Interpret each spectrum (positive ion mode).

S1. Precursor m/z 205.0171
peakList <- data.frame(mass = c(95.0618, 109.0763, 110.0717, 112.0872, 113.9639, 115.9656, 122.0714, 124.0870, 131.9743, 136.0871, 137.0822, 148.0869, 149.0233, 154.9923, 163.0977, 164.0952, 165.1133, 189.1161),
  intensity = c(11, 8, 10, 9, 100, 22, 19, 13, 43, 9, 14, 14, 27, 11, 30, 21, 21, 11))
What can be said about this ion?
Probably not a sample metabolite as such: iron adduct ion, FeC7H9N4+. A better scan would help confirm this. Observed at 6.1 min.

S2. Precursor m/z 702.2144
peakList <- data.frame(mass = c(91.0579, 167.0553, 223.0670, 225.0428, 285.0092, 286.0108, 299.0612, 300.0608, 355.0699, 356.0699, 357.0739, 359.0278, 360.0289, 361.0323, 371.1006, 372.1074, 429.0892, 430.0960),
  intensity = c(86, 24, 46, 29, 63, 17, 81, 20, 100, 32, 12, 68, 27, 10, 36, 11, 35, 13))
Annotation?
Reads as siloxane background ion. Observed at 6.1 min.

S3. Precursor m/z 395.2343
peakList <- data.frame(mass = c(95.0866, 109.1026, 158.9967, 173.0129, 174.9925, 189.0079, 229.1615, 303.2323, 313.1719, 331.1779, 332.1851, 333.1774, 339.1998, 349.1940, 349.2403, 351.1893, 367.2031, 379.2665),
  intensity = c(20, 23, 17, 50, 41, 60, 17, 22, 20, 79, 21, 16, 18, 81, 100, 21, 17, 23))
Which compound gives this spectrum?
Neutral losses: C2H6O to 349.1940. Formula: undetermined. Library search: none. Observed at 5.9 min.

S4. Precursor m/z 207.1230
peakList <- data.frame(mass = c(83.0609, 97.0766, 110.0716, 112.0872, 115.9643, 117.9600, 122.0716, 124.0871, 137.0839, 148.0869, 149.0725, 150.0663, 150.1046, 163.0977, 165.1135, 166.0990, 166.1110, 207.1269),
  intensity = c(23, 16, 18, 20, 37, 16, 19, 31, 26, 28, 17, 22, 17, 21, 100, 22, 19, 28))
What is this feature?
Tentative composition C10H15N4O+. The call may need more than this one scan. Observed at 6.0 min.
Peak formulas, by exact mass: 83.0609: C4H7N2+ | 97.0766: C5H9N2+ | 110.0716: C5H8N3+ | 112.0872: C5H10N3+ | 122.0716: C6H8N3+ | 124.0871: C6H10N3+ | 137.0839: C8H11NO+• | 148.0869: C8H10N3+ | 149.0725: C8H9N2O+ | 150.0663: C7H8N3O+ | 163.0977: C8H11N4+ | 165.1135: C8H13N4+ | 166.0990: C8H12N3O+ | 166.1110: C9H14N2O+• | 207.1269: precursor

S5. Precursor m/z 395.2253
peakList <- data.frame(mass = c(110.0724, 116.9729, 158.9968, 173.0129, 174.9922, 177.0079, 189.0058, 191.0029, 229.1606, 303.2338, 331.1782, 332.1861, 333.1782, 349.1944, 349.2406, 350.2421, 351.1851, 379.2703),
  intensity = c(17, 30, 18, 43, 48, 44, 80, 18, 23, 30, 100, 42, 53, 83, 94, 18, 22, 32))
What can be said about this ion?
Probably not a sample metabolite as such: calcium adduct ion, CaC16H39N2O4S+. Observed at 5.9 min.

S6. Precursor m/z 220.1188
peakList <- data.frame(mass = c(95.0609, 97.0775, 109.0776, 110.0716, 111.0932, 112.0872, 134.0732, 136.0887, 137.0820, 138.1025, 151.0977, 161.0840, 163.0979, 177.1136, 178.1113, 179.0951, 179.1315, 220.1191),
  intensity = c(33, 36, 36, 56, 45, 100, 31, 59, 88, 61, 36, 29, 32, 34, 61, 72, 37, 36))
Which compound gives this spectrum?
Tentative composition C10H14N5O+. Observed at 6.3 min.
Peak formulas, by exact mass: 95.0609: C5H7N2+ | 110.0716: C5H8N3+ | 112.0872: C5H10N3+ | 137.0820: C6H9N4+ | 138.1025: C7H12N3+ | 151.0977: C7H11N4+ | 163.0979: C8H11N4+ | 220.1191: precursor

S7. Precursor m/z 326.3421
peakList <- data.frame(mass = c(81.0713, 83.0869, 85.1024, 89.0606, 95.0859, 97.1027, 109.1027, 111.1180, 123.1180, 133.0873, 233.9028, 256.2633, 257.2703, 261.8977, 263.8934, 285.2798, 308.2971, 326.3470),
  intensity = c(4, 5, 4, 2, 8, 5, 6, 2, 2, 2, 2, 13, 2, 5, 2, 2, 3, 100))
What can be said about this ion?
By mass alone: 123.1180 C9H15+, 95.0859 C7H11+, 89.0606 C4H9O2+. Formula: undetermined. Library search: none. Observed at 6.1 min.

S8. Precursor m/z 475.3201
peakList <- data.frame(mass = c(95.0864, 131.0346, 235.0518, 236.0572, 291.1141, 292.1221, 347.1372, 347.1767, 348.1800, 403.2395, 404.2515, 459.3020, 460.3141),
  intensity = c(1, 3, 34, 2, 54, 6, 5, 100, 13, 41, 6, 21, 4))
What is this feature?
Tentative formulas, best first: C24H47N2O5S+ (85% of fragment height). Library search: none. Observed at 6.1 min.

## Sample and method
Listed for the study as a whole: Homo sapiens, environmental samples
MS platform: Orbitrap (Q-Exactive)
Study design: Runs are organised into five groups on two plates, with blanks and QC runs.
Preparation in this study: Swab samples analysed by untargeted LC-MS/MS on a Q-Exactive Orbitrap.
This injection: material: swab
